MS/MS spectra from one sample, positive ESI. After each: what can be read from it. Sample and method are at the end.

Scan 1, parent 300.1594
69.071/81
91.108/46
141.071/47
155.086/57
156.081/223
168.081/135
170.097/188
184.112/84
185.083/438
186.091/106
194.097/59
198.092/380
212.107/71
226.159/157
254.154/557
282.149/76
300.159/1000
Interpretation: C18H22NO3+; most likely C18H21NO3 as [M+H]+. No structure assigned. Likely class: Carboxylic acids and derivatives. RT 4.2 min.
Fragment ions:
  69.071 C5H9+
  141.071 C11H9+
  155.086 C12H11+
  156.081 C11H10N+
  168.081 C12H10N+
  170.097 C12H12N+
  184.112 C13H14N+
  185.083 C12H11NO+•
  186.091 C12H12NO+
  194.097 C14H12N+
  198.092 C13H12NO+
  212.107 C14H14NO+ (C4H8O2 lost)
  226.159 C16H20N+ (C2H2O3 lost)
  254.154 C17H20NO+ (CH2O2 lost)
  282.149 C18H20NO2+ (H2O lost)
  300.159 precursor

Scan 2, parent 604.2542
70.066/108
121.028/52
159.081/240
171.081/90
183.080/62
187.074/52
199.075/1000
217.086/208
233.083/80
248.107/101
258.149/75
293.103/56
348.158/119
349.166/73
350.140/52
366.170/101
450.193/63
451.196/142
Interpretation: Low-mass fragments fit 121.028 C7H5O2+, 70.066 C4H8N+. RT 4.1 min.

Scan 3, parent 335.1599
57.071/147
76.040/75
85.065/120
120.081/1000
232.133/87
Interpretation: C17H23N2O5+; most likely C17H22N2O5 as [M+H]+. No structure assigned. Likely class: Carboxylic acids and derivatives. RT 4.1 min.
Fragment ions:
  57.071 C4H9+
  76.040 C2H6NO2+
  85.065 C5H9O+
  120.081 C8H10N+
  232.133 C14H18NO2+

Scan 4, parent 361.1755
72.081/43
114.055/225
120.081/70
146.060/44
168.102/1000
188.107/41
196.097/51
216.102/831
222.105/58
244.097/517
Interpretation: Candidate ion formulas, none certain: C19H25N2O5+, score 0.90. The first would be C19H24N2O5 as [M+H]+. Under C19H25N2O5+: assigned ions: 244.097 C14H14NO3+, 216.102 C13H14NO2+, 196.097 C10H14NO3+, 188.107 C12H14NO+, 168.102 C9H14NO2+, 146.060 C9H8NO+, 120.081 C8H10N+, 114.055 C5H8NO2+, 72.081 C4H10N+. RT 4.0 min.

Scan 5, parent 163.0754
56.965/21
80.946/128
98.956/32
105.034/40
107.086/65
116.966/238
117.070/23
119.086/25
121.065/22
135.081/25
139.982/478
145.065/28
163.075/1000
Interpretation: The ion is C10H11O2+. This ion alone may not settle the call. RT 3.9 min.

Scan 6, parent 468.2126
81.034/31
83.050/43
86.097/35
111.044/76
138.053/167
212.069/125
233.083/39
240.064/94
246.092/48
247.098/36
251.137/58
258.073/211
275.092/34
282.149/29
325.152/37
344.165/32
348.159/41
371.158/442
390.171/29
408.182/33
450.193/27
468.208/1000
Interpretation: Low-mass fragments fit 111.044 C6H7O2+, 83.050 C5H7O+, 81.034 C5H5O+. RT 4.0 min.

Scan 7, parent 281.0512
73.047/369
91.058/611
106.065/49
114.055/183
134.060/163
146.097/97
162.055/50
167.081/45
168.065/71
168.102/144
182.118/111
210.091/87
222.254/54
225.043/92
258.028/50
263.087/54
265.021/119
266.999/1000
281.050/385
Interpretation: Reads as siloxane background ion. RT 4.0 min.

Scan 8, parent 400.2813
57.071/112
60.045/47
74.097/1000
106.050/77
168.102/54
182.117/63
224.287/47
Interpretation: Low-mass fragments fit 106.050 C3H8NO3+, 74.097 C4H12N+. RT 4.0 min.

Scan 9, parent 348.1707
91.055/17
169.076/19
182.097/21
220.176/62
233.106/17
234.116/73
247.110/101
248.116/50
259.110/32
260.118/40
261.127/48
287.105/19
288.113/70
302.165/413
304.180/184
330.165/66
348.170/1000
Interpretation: C21H22N3O2+; most likely C21H21N3O2 as [M+H]+. No structure assigned. RT 4.1 min.
Fragment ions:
  91.055 C7H7+
  169.076 C11H9N2+
  182.097 C13H12N+
  234.116 C16H14N2+•
  260.118 C17H14N3+ (C4H8O2 lost)
  261.127 C17H15N3+•
  288.113 C18H14N3O+ (C3H8O lost)
  302.165 C20H20N3+ (CH2O2 lost)
  348.170 precursor
Structure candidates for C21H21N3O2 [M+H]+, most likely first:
  CC(C)C(Nc1cnc(-c2ccccc2)c(-c2ccccc2)n1)C(=O)O (in silico) (0.16)
  other (0.84)

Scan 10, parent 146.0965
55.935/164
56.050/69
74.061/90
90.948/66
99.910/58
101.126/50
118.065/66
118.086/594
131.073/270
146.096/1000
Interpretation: The ion is C10H12N+. This ion alone may not settle the call. RT 3.9 min.

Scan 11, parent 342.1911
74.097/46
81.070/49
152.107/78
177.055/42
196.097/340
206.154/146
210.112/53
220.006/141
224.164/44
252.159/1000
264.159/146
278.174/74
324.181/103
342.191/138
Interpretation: C17H28NO6+; most likely C17H27NO6 as [M+H]+. No structure assigned. RT 3.8 min.
Fragment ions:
  74.097 C4H12N+
  81.070 C6H9+
  152.107 C9H14NO+
  177.055 C10H9O3+
  196.097 C10H14NO3+
  206.154 C13H20NO+
  210.112 C11H16NO3+
  224.164 C13H22NO2+
  252.159 C14H22NO3+ (C3H6O3 lost)
  264.159 C15H22NO3+ (C2H6O3 lost)
  324.181 C17H26NO5+ (H2O lost)
  342.191 precursor

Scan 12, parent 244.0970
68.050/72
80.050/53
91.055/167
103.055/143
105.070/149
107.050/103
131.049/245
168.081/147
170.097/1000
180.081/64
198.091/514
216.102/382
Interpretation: [M+H]+ of C14H13NO3, probably 2-(2-formylpyrrol-1-yl)-3-phenylpropanoic acid, O=Cc1cccn1C(Cc1ccccc1)C(=O)O. RT 3.9 min.
Fragment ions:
  68.050 C4H6N+
  80.050 C5H6N+
  91.055 C7H7+ benzyl/tropylium
  103.055 C8H7+
  105.070 C8H9+
  107.050 C7H7O+
  131.049 C9H7O+
  168.081 C12H10N+ (C2H4O3 lost)
  170.097 C12H12N+ (C2H2O3 lost)
  180.081 C13H10N+ (CH2O2 + H2O lost)
  198.091 C13H12NO+ (CH2O2 lost)
  216.102 C13H14NO2+ (CO lost)
Structure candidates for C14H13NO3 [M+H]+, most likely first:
  2-(2-formylpyrrol-1-yl)-3-phenylpropanoic acid, O=Cc1cccn1C(Cc1ccccc1)C(=O)O (0.71)
  O=C(O)C1=CCC2C(Cc3ccccc3)C(=O)N12 (0.04)
  other (0.25)

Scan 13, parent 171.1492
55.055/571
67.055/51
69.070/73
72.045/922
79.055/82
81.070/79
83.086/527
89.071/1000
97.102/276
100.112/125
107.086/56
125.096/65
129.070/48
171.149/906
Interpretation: C9H19N2O+; most likely C9H18N2O as [M+H]+. No structure assigned. RT 4.1 min.
Fragment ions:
  55.055 C4H7+
  67.055 C5H7+
  69.070 C5H9+
  72.045 C3H6NO+ (C6H13N lost)
  79.055 C6H7+ (C3H12N2O lost)
  81.070 C6H9+ (C3H10N2O lost)
  83.086 C6H11+ (C3H8N2O lost)
  89.071 C3H9N2O+ (C6H10 lost)
  97.102 C7H13+ (C2H6N2O lost)
  100.112 C6H14N+ (C3H5NO lost)
  107.086 C8H11+ (CH8N2O lost)
  125.096 C8H13O+ (CH6N2 lost)
  171.149 precursor
Structure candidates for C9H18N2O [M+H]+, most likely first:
  3-Cyclohexyl-1,1-dimethylurea, CN(C)C(=O)NC1CCCCC1 (0.48)
  other (0.52)

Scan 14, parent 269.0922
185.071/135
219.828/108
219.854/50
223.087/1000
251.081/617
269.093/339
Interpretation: Tentatively 4-oxo-4-(9H-pyrido[3,4-b]indol-1-yl)butanoic acid, O=C(O)CCC(=O)c1nccc2c1[nH]c1ccccc12 (C15H12N2O3, [M+H]+). RT 3.9 min.
Fragment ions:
  185.071 C11H9N2O+ (C4H4O2 lost)
  223.087 C14H11N2O+ (CH2O2 lost)
  251.081 C15H11N2O2+ (H2O lost)
  269.093 precursor
Structure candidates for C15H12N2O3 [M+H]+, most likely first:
  4-oxo-4-(9H-pyrido[3,4-b]indol-1-yl)butanoic acid, O=C(O)CCC(=O)c1nccc2c1[nH]c1ccccc12 (0.54)
  other (0.46)

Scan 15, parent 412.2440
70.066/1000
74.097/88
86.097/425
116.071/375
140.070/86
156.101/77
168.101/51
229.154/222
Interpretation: Tentatively CCCNC(=O)C1OC1C(=O)NC(C(=O)N1CCCC1C(=O)OCC)C(C)CC or a related isomer (C20H33N3O6, [M+H]+). Likely class: Carboxylic acids and derivatives. RT 3.8 min.
Fragment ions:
  70.066 C4H8N+
  74.097 C4H12N+
  86.097 C5H12N+
  116.071 C5H10NO2+
  140.070 C7H10NO2+
  156.101 C8H14NO2+

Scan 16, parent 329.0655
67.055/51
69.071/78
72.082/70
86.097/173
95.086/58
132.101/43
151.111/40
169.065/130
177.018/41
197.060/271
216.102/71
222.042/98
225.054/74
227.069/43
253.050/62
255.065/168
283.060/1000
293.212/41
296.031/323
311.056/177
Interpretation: Precursor loses H2O to 311.056, CH2O2 to 283.060, C2H2O3 to 255.065. Low-mass fragments fit 95.086 C7H11+, 86.097 C5H12N+, 67.055 C5H7+. RT 4.1 min.

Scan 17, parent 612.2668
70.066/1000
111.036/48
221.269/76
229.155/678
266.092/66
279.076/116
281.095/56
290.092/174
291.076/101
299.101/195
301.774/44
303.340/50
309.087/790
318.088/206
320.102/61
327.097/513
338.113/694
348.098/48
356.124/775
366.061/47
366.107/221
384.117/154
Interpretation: C30H38N5O9+; most likely C30H37N5O9 as [M+H]+. No structure assigned. RT 3.9 min.
Fragment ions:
  70.066 C4H8N+
  229.155 C11H21N2O3+
  266.092 C15H12N3O2+
  279.076 C14H9N5O2+•
  291.076 C15H9N5O2+•
  309.087 C17H13N2O4+
  318.088 C18H12N3O3+
  327.097 C15H13N5O4+•
  348.098 C19H14N3O4+
  356.124 C18H18N3O5+
  366.061 C19H12NO7+
  366.107 C16H18N2O8+•
  384.117 C14H18N5O8+

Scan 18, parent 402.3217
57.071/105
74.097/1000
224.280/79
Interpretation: Tentative composition C22H44NO5+. RT 3.9 min.
Fragment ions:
  57.071 C4H9+
  74.097 C4H12N+

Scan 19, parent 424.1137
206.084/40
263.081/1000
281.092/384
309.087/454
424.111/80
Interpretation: C21H18N3O7+; most likely C21H17N3O7 as [M+H]+. No structure assigned. RT 3.8 min.
Fragment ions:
  263.081 C16H11N2O2+
  281.092 C16H13N2O3+
  309.087 C17H13N2O4+
  424.111 precursor
Structure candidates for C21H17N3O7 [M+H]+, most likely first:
  O=C(O)CC(NC(=O)c1cc2c([nH]c3ccccc32)c(-c2ccc(CO)o2)n1)C(=O)O (in silico) (0.17)
  other (0.83)

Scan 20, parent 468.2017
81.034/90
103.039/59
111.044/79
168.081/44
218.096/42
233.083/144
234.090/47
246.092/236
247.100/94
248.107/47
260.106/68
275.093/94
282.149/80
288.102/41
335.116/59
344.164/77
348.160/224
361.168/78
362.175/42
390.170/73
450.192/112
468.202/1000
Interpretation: Tentative composition C26H30NO7+. RT 3.8 min.
Fragment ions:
  81.034 C5H5O+
  103.039 C4H7O3+
  111.044 C6H7O2+
  168.081 C12H10N+
  218.096 C16H12N+
  246.092 C17H12NO+
  247.100 C17H13NO+•
  248.107 C17H14NO+
  282.149 C18H20NO2+
  288.102 C19H14NO2+
  335.116 C20H17NO4+•
  348.160 C22H22NO3+
  361.168 C23H23NO3+•
  362.175 C23H24NO3+
  390.170 C24H24NO4+ (C2H6O3 lost)
  450.192 C26H28NO6+ (H2O lost)
  468.202 precursor

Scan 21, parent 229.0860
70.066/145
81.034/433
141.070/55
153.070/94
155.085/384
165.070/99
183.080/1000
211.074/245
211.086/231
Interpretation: Precursor loses CH2O2 to 183.080, C2H2O3 to 155.085. Low-mass fragments fit 155.085 C12H11+, 81.034 C5H5O+. RT 4.1 min.

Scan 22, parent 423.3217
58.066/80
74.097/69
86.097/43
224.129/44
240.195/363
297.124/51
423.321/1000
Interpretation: Tentative composition C24H43N2O4+. RT 4.1 min.
Fragment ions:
  58.066 C3H8N+
  74.097 C4H12N+
  86.097 C5H12N+
  224.129 C12H18NO3+
  240.195 C14H26NO2+
  423.321 precursor

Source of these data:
Listed for the study as a whole: Botrytis cinerea, Bacillus subtilis
MS platform: Q Exactive HF
Method: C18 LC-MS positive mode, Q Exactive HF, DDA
Study: Botrytis-Bacillus - Interaction
Keywords: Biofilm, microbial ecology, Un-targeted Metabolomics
